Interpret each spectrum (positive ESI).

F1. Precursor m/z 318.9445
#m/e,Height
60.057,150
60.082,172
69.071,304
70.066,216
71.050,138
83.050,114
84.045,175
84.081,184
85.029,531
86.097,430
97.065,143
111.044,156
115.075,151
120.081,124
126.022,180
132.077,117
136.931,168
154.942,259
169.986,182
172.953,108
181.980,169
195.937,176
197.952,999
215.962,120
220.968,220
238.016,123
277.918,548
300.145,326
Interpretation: Mass differences fit H3PO4 to 220.968. Small ions: 111.044 C6H7O2+, 97.065 C6H9O+, 86.097 C5H12N+, 85.029 C4H5O2+, 84.081 C5H10N+, 84.045 C4H6NO+, 83.050 C5H7O+, 71.050 C4H7O+, 70.066 C4H8N+, 69.071 C5H9+, 60.082 C3H10N+. RT = 30 s

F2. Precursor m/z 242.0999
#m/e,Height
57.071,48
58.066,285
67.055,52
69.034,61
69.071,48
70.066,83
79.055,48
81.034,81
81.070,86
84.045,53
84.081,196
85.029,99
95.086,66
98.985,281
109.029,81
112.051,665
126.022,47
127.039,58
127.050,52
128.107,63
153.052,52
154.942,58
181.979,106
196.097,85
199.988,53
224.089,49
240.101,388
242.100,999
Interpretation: Best ion formula, uncertain: C9H17NNaO5+. This scan alone may not settle the call. (p = 0.69). RT = 30 s.
Assigned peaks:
57.071: C4H9+ loss of C5H8NNaO5
58.066: C3H8N+ loss of C6H9NaO5
67.055: C5H7+ loss of C4H10NNaO5
69.034: C4H5O+ loss of C5H12NNaO4
69.071: C5H9+ loss of C4H8NNaO5
70.066: C4H8N+ loss of C5H9NaO5
79.055: C6H7+ loss of C3H10NNaO5
81.034: C5H5O+ loss of C4H12NNaO4
81.070: C6H9+ loss of C3H8NNaO5
84.045: C4H6NO+ loss of C5H11NaO4
84.081: C5H10N+ loss of C4H7NaO5
85.029: C4H5O2+ loss of C5H12NNaO3
95.086: C7H11+ loss of C2H6NNaO5
109.029: C6H5O2+ loss of C3H12NNaO3
127.039: C6H7O3+ loss of C3H10NNaO2
128.107: C7H14NO+ loss of C2H3NaO4
153.052: C6H10NaO3+ loss of C3H7NO2
224.089: C9H15NNaO4+ loss of H2O
242.100: C9H17NNaO5+ precursor
Chance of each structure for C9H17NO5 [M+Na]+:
pantothenic acid, CC(C)(CO)C(O)C(=O)NCCC(=O)O, p=11%
none of these, p=89%

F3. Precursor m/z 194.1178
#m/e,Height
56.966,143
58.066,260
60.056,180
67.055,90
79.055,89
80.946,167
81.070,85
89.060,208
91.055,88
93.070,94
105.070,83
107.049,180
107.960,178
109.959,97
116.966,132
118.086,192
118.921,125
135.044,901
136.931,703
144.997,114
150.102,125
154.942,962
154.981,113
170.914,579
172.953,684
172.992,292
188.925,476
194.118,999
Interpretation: Best ion formula, uncertain: C11H16NO2+. This scan alone may not settle the call. Much of the strong signal is not assigned to this ion. RT = 31 s

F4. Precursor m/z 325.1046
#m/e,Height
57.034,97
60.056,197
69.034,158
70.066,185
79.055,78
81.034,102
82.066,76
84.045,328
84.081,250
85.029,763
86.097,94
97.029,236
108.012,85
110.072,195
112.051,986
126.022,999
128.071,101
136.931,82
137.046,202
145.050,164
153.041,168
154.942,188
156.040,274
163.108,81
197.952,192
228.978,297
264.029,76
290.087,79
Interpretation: Small ions: 163.108 C6H15N2O3+, 128.071 C6H10NO2+, 112.051 C4H6N3O+, 110.072 C5H8N3+, 97.029 C5H5O2+, 86.097 C5H12N+, 85.029 C4H5O2+, 84.081 C5H10N+, 84.045 C4H6NO+, 82.066 C5H8N+, 81.034 C5H5O+, 79.055 C6H7+, 70.066 C4H8N+, 69.034 C4H5O+, 57.034 C3H5O+. RT = 31 s

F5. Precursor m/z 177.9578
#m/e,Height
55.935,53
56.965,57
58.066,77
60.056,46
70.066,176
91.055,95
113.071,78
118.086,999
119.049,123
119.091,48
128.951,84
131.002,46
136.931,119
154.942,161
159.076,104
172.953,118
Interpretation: No annotation. RT = 31 s

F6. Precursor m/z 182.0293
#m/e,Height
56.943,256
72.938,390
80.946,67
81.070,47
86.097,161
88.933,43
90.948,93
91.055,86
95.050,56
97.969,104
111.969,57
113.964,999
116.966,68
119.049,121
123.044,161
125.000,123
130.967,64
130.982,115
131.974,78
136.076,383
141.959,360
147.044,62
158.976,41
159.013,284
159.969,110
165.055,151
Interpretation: Reads as inorganic or metal-containing ion. This scan alone may not settle the call. (p = 0.78). RT = 32 s

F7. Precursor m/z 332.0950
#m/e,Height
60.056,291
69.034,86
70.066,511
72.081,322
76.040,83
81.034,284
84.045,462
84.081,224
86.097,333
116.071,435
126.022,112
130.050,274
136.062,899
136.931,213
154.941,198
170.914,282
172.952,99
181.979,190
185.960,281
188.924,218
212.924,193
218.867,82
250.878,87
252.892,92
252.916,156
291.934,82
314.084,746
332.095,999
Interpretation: Best ion formula, uncertain: C11H19NNaO9+. This scan alone may not settle the call. RT = 32 s

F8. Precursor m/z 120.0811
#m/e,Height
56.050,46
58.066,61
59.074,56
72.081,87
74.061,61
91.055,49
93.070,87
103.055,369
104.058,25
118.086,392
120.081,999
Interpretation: Ion formula C8H10N+; adduct and structure open. RT = 33 s

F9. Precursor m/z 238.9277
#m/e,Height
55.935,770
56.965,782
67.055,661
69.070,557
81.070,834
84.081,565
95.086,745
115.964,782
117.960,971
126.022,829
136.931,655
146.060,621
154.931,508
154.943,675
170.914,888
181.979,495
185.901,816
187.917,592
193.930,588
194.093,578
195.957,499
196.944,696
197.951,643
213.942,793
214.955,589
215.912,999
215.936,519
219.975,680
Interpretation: Reads as inorganic or metal-containing ion. (p = 0.80). RT = 33 s

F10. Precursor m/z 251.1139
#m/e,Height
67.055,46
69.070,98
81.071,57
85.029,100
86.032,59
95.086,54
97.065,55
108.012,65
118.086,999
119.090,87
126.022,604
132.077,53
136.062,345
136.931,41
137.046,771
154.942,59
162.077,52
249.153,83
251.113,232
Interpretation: Tentative formulas, best first: C11H15N4O3+ (62% of fragment height). Assuming C11H15N4O3+: main product ions: 137.046 C5H5N4O+, 132.077 C4H10N3O2+, 118.086 C5H12NO2+, 97.065 C6H9O+, 95.086 C7H11+, 85.029 C4H5O2+, 81.071 C6H9+, 69.070 C5H9+, 67.055 C5H7+. RT = 34 s

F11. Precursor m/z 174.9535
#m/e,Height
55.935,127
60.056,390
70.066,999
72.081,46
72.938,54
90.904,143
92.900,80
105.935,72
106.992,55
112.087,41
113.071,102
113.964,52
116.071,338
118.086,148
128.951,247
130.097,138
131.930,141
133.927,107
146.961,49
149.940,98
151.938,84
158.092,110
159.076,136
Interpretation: Reads as inorganic or metal-containing ion. This scan alone may not settle the call. (p = 0.78). RT = 34 s

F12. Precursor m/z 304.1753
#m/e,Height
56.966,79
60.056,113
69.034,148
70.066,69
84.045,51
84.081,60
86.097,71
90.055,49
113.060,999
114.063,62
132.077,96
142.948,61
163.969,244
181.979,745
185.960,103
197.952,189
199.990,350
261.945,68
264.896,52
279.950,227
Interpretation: [M+NH4]+ of C14H22O6, probably C=C(C)C(=O)OCCOCCOCCOC(=O)C(=C)C. Much of the strong signal is not assigned to this ion. RT = 34 s

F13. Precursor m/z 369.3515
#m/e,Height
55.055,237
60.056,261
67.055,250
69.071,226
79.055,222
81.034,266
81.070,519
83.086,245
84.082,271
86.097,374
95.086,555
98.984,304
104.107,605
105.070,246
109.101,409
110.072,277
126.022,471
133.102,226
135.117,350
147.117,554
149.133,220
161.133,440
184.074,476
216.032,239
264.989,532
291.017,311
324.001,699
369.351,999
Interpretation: Small ions: 161.133 C12H17+, 149.133 C11H17+, 147.117 C11H15+, 135.117 C10H15+, 133.102 C10H13+, 110.072 C5H8N3+, 109.101 C8H13+, 105.070 C8H9+, 104.107 C5H14NO+, 95.086 C7H11+, 86.097 C5H12N+, 84.082 C5H10N+, 83.086 C6H11+, 81.070 C6H9+, 81.034 C5H5O+, 79.055 C6H7+, 69.071 C5H9+, 67.055 C5H7+, 55.055 C4H7+. RT = 34 s

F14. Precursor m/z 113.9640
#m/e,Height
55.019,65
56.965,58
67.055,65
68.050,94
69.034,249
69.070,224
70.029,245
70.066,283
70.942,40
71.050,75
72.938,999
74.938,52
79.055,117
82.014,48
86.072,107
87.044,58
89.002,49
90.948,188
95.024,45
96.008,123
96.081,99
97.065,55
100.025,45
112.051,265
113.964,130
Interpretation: No annotation. RT = 35 s

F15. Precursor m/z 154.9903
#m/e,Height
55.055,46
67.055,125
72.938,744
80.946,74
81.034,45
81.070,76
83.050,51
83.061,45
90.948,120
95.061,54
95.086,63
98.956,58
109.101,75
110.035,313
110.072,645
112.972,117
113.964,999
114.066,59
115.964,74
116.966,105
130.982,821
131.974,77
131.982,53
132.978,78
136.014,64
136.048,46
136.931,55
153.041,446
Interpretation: Probably not a sample metabolite as such: iron adduct ion, FeC4H7N2O+. This scan alone may not settle the call. (p = 0.92). RT = 35 s

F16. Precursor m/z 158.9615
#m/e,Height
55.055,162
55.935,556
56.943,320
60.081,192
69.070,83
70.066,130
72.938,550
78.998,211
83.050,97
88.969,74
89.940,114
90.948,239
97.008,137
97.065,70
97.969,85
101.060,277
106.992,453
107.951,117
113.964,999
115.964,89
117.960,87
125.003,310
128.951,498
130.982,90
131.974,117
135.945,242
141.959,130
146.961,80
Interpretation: Reads as inorganic or metal-containing ion. (p = 0.80). RT = 35 s

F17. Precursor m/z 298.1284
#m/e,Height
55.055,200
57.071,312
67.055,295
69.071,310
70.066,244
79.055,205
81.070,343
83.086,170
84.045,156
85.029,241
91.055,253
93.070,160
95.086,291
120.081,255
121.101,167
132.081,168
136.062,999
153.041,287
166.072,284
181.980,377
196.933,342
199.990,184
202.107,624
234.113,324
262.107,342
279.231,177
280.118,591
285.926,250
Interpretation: C14H20NO6+; most likely C14H19NO6 as [M+H]+. No structure assigned. This scan alone may not settle the call. (p = 0.90). RT = 35 s.
Assigned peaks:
55.055: C4H7+
57.071: C4H9+
67.055: C5H7+
69.071: C5H9+
70.066: C4H8N+
79.055: C6H7+
81.070: C6H9+
83.086: C6H11+
84.045: C4H6NO+
85.029: C4H5O2+
91.055: C7H7+
93.070: C7H9+
95.086: C7H11+
120.081: C8H10N+ loss of C6H10O6
121.101: C9H13+ loss of C5H7NO6
132.081: C9H10N+ loss of C5H10O6
136.062: C4H10NO4+ loss of C10H10O2
166.072: C5H12NO5+ loss of C9H8O
202.107: C9H16NO4+ loss of C5H4O2
234.113: C13H16NO3+ loss of CH2O2 + H2O
280.118: C14H18NO5+ loss of H2O
Chance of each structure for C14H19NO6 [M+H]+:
O=C(O)C(Cc1ccccc1)NCC(=O)C(O)C(O)CO, p=16%
O=C(O)C(Cc1ccccc1)NCC1(O)OCC(O)C1O, p=12%
none of these, p=72%

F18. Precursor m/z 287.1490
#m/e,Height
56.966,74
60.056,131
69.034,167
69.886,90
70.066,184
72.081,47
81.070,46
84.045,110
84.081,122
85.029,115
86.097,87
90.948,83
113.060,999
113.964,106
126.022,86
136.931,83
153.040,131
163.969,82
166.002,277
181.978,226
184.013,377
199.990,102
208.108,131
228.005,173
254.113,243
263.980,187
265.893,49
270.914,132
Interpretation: Small ions: 113.060 C6H9O2+, 86.097 C5H12N+, 85.029 C4H5O2+, 84.081 C5H10N+, 84.045 C4H6NO+, 70.066 C4H8N+, 69.034 C4H5O+. RT = 35 s

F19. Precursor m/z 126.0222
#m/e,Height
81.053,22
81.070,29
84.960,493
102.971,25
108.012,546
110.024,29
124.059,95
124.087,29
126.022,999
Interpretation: [M+H]+ of C2H7NO3S: Taurine, NCCS(=O)(=O)O. RT = 36 s

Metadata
Organism: Mus musculus
Acquired on: Q Exactive
Preparation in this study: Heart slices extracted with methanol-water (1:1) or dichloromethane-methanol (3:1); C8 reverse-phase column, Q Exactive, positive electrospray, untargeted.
Latitude and longitude as deposited: 35.19 N, 97.44 W
Extract: methanol-water (1:1)
Method: C8 column, positive mode, Q Exactive
Material: heart slices
Study: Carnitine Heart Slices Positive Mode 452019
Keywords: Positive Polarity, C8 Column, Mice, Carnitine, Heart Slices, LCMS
